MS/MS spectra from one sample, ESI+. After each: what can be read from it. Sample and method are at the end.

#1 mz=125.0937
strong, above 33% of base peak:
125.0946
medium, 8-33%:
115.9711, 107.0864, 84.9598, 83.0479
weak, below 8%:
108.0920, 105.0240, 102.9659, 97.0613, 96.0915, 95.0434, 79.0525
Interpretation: Mass differences fit C2H4 to 97.0613, C2H6O to 79.0525. Eluted at 2.4 min.

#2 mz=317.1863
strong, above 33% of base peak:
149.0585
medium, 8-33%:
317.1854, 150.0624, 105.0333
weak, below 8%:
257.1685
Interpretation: Ion C18H25N2O3+, likely [M+H]+ of C18H24N2O3; structure open. This scan alone may not settle the call. Eluted at 4.3 min.
Assigned peaks: 105.0333 C7H5O+; 149.0585 C9H9O2+; 317.1854 C18H25N2O3+ precursor

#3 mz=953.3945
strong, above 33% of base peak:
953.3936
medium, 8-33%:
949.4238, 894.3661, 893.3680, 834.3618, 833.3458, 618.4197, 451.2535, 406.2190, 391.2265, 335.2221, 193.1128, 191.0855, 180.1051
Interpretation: Best ion formula, uncertain: C44H66NaO21+. This scan alone may not settle the call. Eluted at 5.2 min.

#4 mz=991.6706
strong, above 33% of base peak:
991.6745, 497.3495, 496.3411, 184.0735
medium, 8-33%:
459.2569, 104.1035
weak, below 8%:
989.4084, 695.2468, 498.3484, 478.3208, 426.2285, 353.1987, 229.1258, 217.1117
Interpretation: A weak lead: LPC 16:0, C24H50NO7P, [2M+H]+. Another ion of the same compound would help confirm this. Eluted at 5.8 min.
Assigned peaks: 426.2285 C22H38NO3P2+; 459.2569 C23H39O9+; 991.6745 C48H101N2O14P2+ precursor

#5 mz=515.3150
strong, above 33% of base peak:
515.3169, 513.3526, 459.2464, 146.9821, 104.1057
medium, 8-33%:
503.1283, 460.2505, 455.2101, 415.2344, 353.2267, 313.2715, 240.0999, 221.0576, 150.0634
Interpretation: No confident match or formula. Eluted at 5.8 min.

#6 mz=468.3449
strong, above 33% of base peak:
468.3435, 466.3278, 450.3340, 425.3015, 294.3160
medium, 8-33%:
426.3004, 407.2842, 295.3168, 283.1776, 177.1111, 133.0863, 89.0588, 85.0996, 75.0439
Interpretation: Best ion formula, uncertain: C23H51NO6P+. This spectrum alone may not be enough to confirm it. Eluted at 6.4 min.

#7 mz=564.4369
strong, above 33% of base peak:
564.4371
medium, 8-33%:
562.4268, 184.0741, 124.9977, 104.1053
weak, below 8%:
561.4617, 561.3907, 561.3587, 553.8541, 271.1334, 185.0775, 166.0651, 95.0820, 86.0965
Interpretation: Best ion formula, uncertain: C30H63NO6P+. Eluted at 7.4 min.

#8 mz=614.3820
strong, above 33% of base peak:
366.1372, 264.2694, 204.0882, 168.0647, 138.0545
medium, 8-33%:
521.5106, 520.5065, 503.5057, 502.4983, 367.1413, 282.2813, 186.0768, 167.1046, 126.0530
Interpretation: Small ions: 168.0647 C8H10NO3+, 138.0545 C7H8NO2+. Eluted at 8.2 min.

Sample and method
Organism or sample type: Homo sapiens
Acquired on: maXis
Sample: material: feces
Data set: Danone fermentation study
